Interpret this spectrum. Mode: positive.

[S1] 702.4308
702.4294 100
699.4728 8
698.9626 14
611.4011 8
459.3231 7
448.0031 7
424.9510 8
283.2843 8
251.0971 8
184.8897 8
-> Best ion formula, uncertain: C40H61O10+. What was isolated is the M+1 isotope of that ion. tR 654 s.

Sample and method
Source given for the study: Homo sapiens
Mass spectrometer: maXis
Preparation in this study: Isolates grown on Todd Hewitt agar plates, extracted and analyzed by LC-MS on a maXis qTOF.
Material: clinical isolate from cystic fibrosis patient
Medium: Todd Hewitt agar
Study: CF Strains Todd Hewitt Agar
Repository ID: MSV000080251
